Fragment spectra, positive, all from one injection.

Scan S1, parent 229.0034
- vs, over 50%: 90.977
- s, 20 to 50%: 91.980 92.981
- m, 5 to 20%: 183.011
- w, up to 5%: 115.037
Likely inorganic or metal-containing ion. Elutes at 33 s.

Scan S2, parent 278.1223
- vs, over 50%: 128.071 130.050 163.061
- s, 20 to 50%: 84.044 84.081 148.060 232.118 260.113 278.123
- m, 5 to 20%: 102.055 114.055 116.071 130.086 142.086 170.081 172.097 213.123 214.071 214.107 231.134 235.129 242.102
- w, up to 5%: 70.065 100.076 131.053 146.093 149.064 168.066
C11H20NO7+; most likely C11H19NO7 as [M+H]+. No structure assigned. Class: Carboxylic acids and derivatives. Elutes at 42 s.
Peak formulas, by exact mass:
278.123: C11H20NO7+ (precursor)
260.113: C11H18NO6+ (H2O lost)
242.102: C11H16NO5+ (2 H2O lost)
232.118: C10H18NO5+ (CH2O2 lost)
214.107: C10H16NO4+ (CH2O2 + H2O lost)
214.071: C9H12NO5+ (C2H8O2 lost)
172.097: C8H14NO3+
170.081: C8H12NO3+
168.066: C8H10NO3+
148.060: C5H10NO4+
142.086: C7H12NO2+
130.086: C6H12NO2+
130.050: C5H8NO3+
128.071: C6H10NO2+
116.071: C5H10NO2+
114.055: C5H8NO2+
102.055: C4H8NO2+
84.081: C5H10N+
84.044: C4H6NO+
70.065: C4H8N+

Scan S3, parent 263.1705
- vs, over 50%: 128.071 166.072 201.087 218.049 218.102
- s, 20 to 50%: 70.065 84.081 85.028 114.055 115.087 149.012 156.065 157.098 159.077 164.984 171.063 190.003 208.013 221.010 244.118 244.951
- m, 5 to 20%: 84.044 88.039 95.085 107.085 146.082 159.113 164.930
Small ions: 159.113 C7H15N2O2+, 159.077 C6H11N2O3+, 128.071 C6H10NO2+, 115.087 C5H11N2O+, 114.055 C5H8NO2+, 88.039 C3H6NO2+, 84.081 C5H10N+, 84.044 C4H6NO+, 70.065 C4H8N+. Commonly read as 84.081 (lysine or pipecolate immonium), 70.065 (proline immonium), though other structures fit. Formula: undetermined. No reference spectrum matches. Elutes at 46 s.

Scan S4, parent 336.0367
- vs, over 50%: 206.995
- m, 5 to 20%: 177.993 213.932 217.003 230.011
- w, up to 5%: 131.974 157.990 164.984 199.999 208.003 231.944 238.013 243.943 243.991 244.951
Mass differences fit C5H7NO3 to 206.995. Ranked ion formulas (unconfirmed): C14H11ClN3O5+, score 0.26. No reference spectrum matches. Elutes at 73 s.

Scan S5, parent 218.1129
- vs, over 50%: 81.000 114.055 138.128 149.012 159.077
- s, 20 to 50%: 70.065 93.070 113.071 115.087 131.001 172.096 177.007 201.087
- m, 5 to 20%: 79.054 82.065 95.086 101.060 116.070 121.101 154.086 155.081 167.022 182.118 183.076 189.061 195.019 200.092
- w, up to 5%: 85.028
Mass differences fit NH3 to 201.087, H2O + NH3 to 183.076. Small ions: 172.096 C8H14NO3+, 159.077 C6H11N2O3+, 155.081 C7H11N2O2+, 116.070 C5H10NO2+, 115.087 C5H11N2O+, 114.055 C5H8NO2+, 113.071 C5H9N2O+, 101.060 C5H9O2+, 82.065 C5H8N+, 70.065 C4H8N+. Commonly read as 70.065 (proline immonium), though other structures fit. Formula: undetermined. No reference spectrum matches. Elutes at 78 s.

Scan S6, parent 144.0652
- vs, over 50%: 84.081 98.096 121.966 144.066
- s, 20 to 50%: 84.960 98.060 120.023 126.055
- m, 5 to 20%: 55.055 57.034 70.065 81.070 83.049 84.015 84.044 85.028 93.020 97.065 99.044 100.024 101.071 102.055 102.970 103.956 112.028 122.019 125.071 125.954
Best ion formula, uncertain: C6H10NO3+. Elutes at 82 s.

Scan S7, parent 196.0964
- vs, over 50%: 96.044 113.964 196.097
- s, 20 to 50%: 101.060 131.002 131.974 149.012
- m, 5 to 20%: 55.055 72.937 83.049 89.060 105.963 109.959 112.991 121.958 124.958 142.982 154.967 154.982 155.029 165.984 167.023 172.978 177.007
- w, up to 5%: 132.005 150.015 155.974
Best ion formula, uncertain: C10H14NO3+. This scan alone may not settle the call. Some main peaks are unassigned, so the spectrum may be mixed. Elutes at 101 s.

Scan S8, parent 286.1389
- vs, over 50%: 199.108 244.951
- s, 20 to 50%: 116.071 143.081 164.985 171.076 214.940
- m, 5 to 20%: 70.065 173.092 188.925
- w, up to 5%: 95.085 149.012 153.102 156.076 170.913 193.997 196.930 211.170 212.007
C12H20N3O5+; most likely C12H19N3O5 as [M+H]+. No structure assigned. Elutes at 103 s.
Peak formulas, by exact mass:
199.108: C9H15N2O3+ (C3H5NO2 lost)
173.092: C7H13N2O3+
171.076: C7H11N2O3+
156.076: C6H10N3O2+
153.102: C8H13N2O+
143.081: C6H11N2O2+
116.071: C5H10NO2+
70.065: C4H8N+

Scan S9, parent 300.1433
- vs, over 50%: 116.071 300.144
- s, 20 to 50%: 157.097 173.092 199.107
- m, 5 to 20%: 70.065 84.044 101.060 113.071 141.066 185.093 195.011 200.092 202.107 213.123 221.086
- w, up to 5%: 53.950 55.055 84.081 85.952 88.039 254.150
Small ions: 157.097 C7H13N2O2+, 141.066 C6H9N2O2+, 116.071 C5H10NO2+, 113.071 C5H9N2O+, 101.060 C5H9O2+, 88.039 C3H6NO2+, 84.044 C4H6NO+, 70.065 C4H8N+. Commonly read as 84.044 (glutamate or glutamine fragment), 70.065 (proline immonium), though other structures fit. Formula: undetermined. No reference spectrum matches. Elutes at 108 s.

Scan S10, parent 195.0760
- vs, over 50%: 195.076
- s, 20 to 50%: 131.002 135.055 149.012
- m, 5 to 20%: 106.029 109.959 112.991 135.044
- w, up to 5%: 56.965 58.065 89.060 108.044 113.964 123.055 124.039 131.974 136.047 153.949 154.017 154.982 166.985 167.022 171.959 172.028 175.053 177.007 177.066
Best ion formula, uncertain: C9H11N2O3+. Possibly formed in the source. Elutes at 114 s.

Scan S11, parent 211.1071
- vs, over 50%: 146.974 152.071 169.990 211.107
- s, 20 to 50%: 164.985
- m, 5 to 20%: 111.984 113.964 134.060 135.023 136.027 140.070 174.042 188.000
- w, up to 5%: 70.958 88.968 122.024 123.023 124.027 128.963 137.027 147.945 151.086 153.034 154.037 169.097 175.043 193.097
Best ion formula, uncertain: C10H15N2O3+. The call may need more than this one scan. Some main peaks are unassigned, so the spectrum may be mixed. Elutes at 124 s.

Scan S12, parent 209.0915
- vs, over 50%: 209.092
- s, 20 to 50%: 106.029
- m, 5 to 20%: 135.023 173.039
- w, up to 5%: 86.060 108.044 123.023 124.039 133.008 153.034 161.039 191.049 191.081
[M+H]+ of C10H12N2O3; best candidate, uncertain: Picamilon, O=C(O)CCCNC(=O)c1cccnc1. Elutes at 134 s.
Possible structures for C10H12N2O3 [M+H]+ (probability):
Picamilon, O=C(O)CCCNC(=O)c1cccnc1, p=69%
something else, p=31%
Peak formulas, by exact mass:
209.092: C10H13N2O3+ (precursor)
124.039: C6H6NO2+ (C4H7NO lost)
106.029: C6H4NO+

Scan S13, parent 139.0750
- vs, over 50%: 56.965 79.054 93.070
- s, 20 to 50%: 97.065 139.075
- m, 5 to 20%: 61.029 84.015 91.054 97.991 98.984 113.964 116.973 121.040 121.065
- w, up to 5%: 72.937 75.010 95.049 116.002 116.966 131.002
The ion is C8H11O2+. Elutes at 135 s.
Peak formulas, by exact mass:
139.075: C8H11O2+ (precursor)
121.065: C8H9O+ (H2O lost)
97.065: C6H9O+ (C2H2O lost)
95.049: C6H7O+ (C2H4O lost)
93.070: C7H9+ (CH2O2 lost)
91.054: C7H7+ (CH4O2 lost)
79.054: C6H7+ (C2H4O2 lost)
61.029: C2H5O2+ (C6H6 lost)

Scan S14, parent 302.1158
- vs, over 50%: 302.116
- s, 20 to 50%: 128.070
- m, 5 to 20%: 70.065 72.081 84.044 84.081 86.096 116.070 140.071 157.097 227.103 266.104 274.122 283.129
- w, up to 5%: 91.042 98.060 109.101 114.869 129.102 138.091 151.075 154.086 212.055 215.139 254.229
Best ion formula, uncertain: C12H20N3O4S+. Another ion of the same compound would help confirm this. Elutes at 137 s.
Peak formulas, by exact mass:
302.116: C12H20N3O4S+ (precursor)
274.122: C11H20N3O3S+ (CO lost)
227.103: C10H15N2O4+ (C2H5NS lost)
215.139: C10H19N2O3+ (C2HNOS lost)
157.097: C7H13N2O2+
154.086: C8H12NO2+
151.075: C9H11O2+
140.071: C7H10NO2+
138.091: C8H12NO+
129.102: C6H13N2O+
128.070: C6H10NO2+
116.070: C5H10NO2+
109.101: C8H13+
98.060: C5H8NO+
91.042: C6H5N+•
86.096: C5H12N+
84.081: C5H10N+
84.044: C4H6NO+
72.081: C4H10N+
70.065: C4H8N+

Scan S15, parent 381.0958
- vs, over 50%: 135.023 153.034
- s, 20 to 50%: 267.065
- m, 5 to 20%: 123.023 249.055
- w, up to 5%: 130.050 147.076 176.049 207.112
Formula: undetermined. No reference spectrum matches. Elutes at 141 s.

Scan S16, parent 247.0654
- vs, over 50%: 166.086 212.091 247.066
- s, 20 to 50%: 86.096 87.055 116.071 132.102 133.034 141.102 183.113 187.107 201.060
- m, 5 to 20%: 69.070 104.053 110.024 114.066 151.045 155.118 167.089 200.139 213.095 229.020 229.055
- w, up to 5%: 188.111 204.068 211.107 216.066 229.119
Mass differences fit H2O to 229.055, CH2O2 to 201.060. Small ions: 114.066 C4H8N3O+, 87.055 C3H7N2O+, 69.070 C5H9+. Formula: undetermined. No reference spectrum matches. Elutes at 142 s.

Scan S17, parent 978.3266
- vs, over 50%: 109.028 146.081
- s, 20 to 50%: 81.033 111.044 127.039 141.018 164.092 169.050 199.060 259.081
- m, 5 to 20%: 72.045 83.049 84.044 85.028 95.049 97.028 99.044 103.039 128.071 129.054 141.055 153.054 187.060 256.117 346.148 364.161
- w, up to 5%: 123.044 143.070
Small ions: 169.050 C8H9O4+, 164.092 C6H14NO4+, 153.054 C8H9O3+, 146.081 C6H12NO3+, 141.055 C7H9O3+, 141.018 C6H5O4+, 129.054 C6H9O3+, 128.071 C6H10NO2+, 127.039 C6H7O3+, 111.044 C6H7O2+, 109.028 C6H5O2+, 103.039 C4H7O3+, 99.044 C5H7O2+, 97.028 C5H5O2+, 95.049 C6H7O+, 85.028 C4H5O2+, 84.044 C4H6NO+, 83.049 C5H7O+, 81.033 C5H5O+, 72.045 C3H6NO+. Commonly read as 84.044 (glutamate or glutamine fragment), though other structures fit. Formula: undetermined. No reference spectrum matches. Elutes at 146 s.

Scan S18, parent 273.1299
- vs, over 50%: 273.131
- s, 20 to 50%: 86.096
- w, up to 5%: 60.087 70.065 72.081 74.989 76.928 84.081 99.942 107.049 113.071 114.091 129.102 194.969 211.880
Small ions: 107.049 C7H7O+, 72.081 C4H10N+, 70.065 C4H8N+. Formula: undetermined. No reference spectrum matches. Elutes at 158 s.

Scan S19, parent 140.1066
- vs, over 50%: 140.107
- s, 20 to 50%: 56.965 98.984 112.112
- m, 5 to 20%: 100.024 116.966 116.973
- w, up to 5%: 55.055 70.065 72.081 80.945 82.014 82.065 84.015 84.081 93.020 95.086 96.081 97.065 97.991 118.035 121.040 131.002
Best ion formula, uncertain: C8H14NO+. Elutes at 165 s.

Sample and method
Organism: Mandrillus sphinx
Instrument: Q Exactive
Material: feces
Extract: 50% methanol
Method: LC-MS/MS, Q Exactive, DDA
Data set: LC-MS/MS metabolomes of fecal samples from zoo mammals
Keywords: Feces
